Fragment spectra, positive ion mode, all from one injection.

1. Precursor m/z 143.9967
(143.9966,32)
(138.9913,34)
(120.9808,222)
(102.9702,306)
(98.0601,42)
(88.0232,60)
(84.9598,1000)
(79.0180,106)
Reads as calcium adduct ion (CaC3H6NO3+). Retention 2.0 min.

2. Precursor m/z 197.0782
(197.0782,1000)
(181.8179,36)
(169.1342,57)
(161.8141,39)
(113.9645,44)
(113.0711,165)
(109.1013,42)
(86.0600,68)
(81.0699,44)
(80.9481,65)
Composition C8H14NaO4+; not identified further. Another ion of the same compound would help confirm this. Retention 2.0 min.

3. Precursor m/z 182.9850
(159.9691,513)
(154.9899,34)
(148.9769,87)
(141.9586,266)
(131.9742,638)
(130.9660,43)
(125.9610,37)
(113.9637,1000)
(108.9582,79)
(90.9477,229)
Likely inorganic or metal-containing ion. Retention 2.1 min.

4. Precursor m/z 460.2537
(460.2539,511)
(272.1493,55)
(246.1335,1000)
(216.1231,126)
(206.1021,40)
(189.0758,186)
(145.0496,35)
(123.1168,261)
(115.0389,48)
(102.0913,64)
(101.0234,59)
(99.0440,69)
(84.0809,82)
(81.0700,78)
C22H38NO9+; most likely C22H37NO9 as [M+H]+. No structure assigned. Retention 2.1 min.
Ranked candidates for C22H37NO9 [M+H]+: COC(=O)CCC(=O)OC1CC(C)(C)N(CCOC(=O)CCC(=O)OCCO)C(C)(C)C1 (in silico) 0.20; other 0.80
Annotated peaks: 460.2539: C22H38NO9+ precursor; 272.1493: C13H22NO5+; 246.1335: C11H20NO5+; 216.1231: C10H18NO4+; 189.0758: C8H13O5+; 123.1168: C9H15+; 115.0389: C5H7O3+; 102.0913: C5H12NO+; 101.0234: C4H5O3+; 99.0440: C5H7O2+; 84.0809: C5H10N+; 81.0700: C6H9+

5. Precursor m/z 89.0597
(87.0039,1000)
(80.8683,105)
Best ion formula, uncertain: C4H9O2+. A better scan would help confirm this. Retention 2.2 min.

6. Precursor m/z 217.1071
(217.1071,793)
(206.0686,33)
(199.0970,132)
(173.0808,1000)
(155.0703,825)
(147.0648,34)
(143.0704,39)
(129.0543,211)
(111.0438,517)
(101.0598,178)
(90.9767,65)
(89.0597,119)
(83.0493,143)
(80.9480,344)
C10H17O5+; most likely C10H16O5 as [M+H]+. No structure assigned. Retention 2.2 min.
Ranked candidates: Lactone G (AA-DEG), O=C1CCCCC(=O)OCCOCCO1 as [M+H]+ 0.29; bis(2-hydroxyethyl) hexanedioate, O=C(CCCCC(=O)OCCO)OCCO as [M+H-H2O]+ 0.05; other 0.66
Annotated peaks: 217.1071: C10H17O5+ precursor; 199.0970: C10H15O4+ loss of H2O; 173.0808: C8H13O4+ loss of C2H4O; 155.0703: C8H11O3+ loss of C2H6O2; 129.0543: C6H9O3+ loss of C4H8O2; 111.0438: C6H7O2+; 101.0598: C5H9O2+; 89.0597: C4H9O2+; 83.0493: C5H7O+

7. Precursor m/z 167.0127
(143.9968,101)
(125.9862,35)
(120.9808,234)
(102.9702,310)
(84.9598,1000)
Likely inorganic or metal-containing ion. Retention 2.3 min.

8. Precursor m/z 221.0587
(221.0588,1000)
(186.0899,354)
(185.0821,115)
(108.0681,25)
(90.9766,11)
C10H10ClN4+; most likely C10H9ClN4 as [M+H]+. No structure assigned. Retention 2.3 min.
Ranked candidates for C10H9ClN4 [M+H]+: 4-N-(6-chloropyridazin-3-yl)benzene-1,4-diamine, Nc1ccc(Nc2ccc(Cl)nn2)cc1 0.22; Nc1ccc(Nc2nccc(Cl)n2)cc1 (in silico) 0.03; other 0.75
Annotated peaks: 221.0588: C10H10ClN4+ precursor; 186.0899: C10H10N4+•; 185.0821: C10H9N4+ loss of HCl

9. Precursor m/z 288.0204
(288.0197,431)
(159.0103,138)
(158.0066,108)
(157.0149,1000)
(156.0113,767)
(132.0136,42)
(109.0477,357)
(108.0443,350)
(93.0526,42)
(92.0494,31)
[M+H]+ of C10H10ClN3O3S, probably Cc1onc(NS(=O)(=O)c2ccc(N)cc2)c1Cl. Retention 2.3 min.
Ranked candidates for C10H10ClN3O3S [M+H]+: Cc1onc(NS(=O)(=O)c2ccc(N)cc2)c1Cl 0.73; other 0.27
Annotated peaks: 288.0197: C10H11ClN3O3S+ precursor; 159.0103: C6H7O3S+; 156.0113: C6H6NO2S+ (piece *S(=O)(=O)c1ccc(N)cc1); 108.0443: C6H6NO+

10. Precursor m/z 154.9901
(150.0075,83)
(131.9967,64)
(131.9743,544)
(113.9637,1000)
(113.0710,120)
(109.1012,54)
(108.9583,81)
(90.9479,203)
Likely inorganic or metal-containing ion. Retention 2.4 min.

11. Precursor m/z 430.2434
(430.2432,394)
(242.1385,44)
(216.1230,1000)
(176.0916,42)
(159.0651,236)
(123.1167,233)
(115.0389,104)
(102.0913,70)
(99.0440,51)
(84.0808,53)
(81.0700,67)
[M+H]+ of C21H35NO8, probably COC(=O)CCC(=O)OCCN1C(C)(C)CC(OC(=O)CCC(=O)OC)CC1(C)C. Class: Carboxylic acids and derivatives. Retention 2.4 min.
Ranked candidates for C21H35NO8 [M+H]+: COC(=O)CCC(=O)OCCN1C(C)(C)CC(OC(=O)CCC(=O)OC)CC1(C)C 0.78; other 0.22
Annotated peaks: 430.2432: C21H36NO8+ precursor; 242.1385: C12H20NO4+; 216.1230: C10H18NO4+; 176.0916: C7H14NO4+; 159.0651: C7H11O4+ (piece *CCOC(=O)CCC(=O)OC); 123.1167: C9H15+; 115.0389: C5H7O3+ (piece *C(=O)CCC(=O)OC); 102.0913: C5H12NO+; 99.0440: C5H7O2+; 84.0808: C5H10N+ tetrahydropyridinium (piperidine type); 81.0700: C6H9+

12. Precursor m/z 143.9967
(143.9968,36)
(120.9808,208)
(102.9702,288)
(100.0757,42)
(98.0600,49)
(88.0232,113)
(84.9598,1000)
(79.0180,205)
Reads as calcium adduct ion (CaC3H6NO3+). Retention 2.5 min.

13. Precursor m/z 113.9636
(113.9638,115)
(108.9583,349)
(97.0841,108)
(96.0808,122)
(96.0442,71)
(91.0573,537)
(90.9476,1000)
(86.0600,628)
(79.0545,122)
No confident formula. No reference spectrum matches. Retention 2.6 min.

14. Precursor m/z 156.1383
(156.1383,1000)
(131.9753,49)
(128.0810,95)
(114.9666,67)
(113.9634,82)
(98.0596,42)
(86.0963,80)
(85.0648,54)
Composition C9H18NO+; not identified further. Retention 2.7 min.

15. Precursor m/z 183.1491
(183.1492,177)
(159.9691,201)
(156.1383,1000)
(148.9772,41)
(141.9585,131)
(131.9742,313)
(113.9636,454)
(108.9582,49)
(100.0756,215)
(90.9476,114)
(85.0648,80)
C10H19N2O+; most likely C10H18N2O as [M+H]+. No structure assigned. A better scan would help confirm this. Retention 2.7 min.
Annotated peaks: 183.1492: C10H19N2O+ precursor; 156.1383: C9H18NO+ loss of HCN; 100.0756: C5H10NO+ loss of C5H9N; 85.0648: C5H9O+ loss of C5H10N2

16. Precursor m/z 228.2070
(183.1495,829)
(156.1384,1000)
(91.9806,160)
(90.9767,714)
Best ion formula, uncertain: C12H26N3O+. Retention 2.7 min.
Annotated peaks: 183.1495: C10H19N2O+ loss of C2H7N; 156.1384: C9H18NO+ loss of C3H8N2

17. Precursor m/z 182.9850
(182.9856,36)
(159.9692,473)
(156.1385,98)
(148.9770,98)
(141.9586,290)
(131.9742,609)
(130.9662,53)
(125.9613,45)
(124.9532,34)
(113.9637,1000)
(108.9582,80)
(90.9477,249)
Likely inorganic or metal-containing ion. Retention 2.8 min.

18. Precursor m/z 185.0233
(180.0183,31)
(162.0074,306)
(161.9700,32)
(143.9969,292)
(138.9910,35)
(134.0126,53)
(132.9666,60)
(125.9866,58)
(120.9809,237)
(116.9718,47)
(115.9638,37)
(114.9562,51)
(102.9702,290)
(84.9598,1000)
Reads as calcium adduct ion (CaC5H9N2O3+). Retention 2.8 min.

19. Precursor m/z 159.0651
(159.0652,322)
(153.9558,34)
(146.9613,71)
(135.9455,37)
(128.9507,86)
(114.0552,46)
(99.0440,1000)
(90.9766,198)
Best ion formula, uncertain: C7H11O4+. Retention 2.8 min.
Annotated peaks: 159.0652: C7H11O4+ precursor; 99.0440: C5H7O2+ loss of C2H4O2

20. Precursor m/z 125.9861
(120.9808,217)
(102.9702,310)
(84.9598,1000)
Reads as calcium adduct ion (CaC3H4NO2+). Retention 2.8 min.

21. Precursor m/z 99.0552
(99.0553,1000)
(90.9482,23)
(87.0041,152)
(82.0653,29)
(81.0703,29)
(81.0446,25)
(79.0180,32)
C4H7N2O+; most likely C4H6N2O as [M+H]+. No structure assigned. Retention 2.9 min.

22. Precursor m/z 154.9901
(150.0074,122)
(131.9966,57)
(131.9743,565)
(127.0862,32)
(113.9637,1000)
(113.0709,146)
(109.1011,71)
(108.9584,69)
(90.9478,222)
Likely inorganic or metal-containing ion. Retention 2.9 min.

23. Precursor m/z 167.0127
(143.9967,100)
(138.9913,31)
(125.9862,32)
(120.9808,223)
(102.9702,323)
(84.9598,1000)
Likely inorganic or metal-containing ion. Retention 2.9 min.

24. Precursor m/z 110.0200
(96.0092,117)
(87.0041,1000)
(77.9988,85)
Reads as magnesium adduct ion (MgC2H4N3O+). Retention 3.1 min.

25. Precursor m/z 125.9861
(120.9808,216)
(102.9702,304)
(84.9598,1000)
Reads as calcium adduct ion (CaC3H4NO2+). Retention 3.3 min.

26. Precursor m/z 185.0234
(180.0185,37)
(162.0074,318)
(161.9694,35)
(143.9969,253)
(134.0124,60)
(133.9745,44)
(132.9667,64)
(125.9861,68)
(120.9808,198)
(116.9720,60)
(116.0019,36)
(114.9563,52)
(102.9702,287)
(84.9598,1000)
Reads as calcium adduct ion (CaC5H9N2O3+). Retention 3.5 min.

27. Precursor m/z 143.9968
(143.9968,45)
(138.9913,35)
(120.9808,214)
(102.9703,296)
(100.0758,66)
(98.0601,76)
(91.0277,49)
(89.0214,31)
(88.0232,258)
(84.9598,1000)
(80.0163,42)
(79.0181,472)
Reads as calcium adduct ion (CaC3H6NO3+). Retention 3.5 min.

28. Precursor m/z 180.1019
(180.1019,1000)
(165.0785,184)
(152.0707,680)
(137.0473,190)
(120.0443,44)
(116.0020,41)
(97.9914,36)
Tentatively ethyl 4-(methylamino)benzoate, CCOC(=O)c1ccc(NC)cc1 (C10H13NO2, [M+H]+). Class: Benzene and substituted derivatives. Retention 3.7 min.
Ranked candidates for C10H13NO2 [M+H]+: ethyl 4-(methylamino)benzoate, CCOC(=O)c1ccc(NC)cc1 0.54; other 0.46
Annotated peaks: 180.1019: C10H14NO2+ precursor; 165.0785: C9H11NO2+•; 152.0707: C8H10NO2+ loss of C2H4; 137.0473: C7H7NO2+•; 120.0443: C7H6NO+ loss of C3H8O

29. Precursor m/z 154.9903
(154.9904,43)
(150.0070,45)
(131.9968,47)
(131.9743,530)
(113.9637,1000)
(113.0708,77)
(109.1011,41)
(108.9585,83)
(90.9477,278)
Likely inorganic or metal-containing ion. Retention 3.7 min.

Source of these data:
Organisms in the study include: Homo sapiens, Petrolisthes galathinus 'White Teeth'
Instrument: Q Exactive
Study design: Extracts of about 1000 human tooth powders were profiled by LC-MS/MS. Most teeth were sorted by colour scale, and some were stained with coffee, tea, wine or tobacco extract and compared with stain controls.
Method: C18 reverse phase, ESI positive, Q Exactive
Extract: methanol-water (1:1)
Study: phase2 1000 teeth
Repository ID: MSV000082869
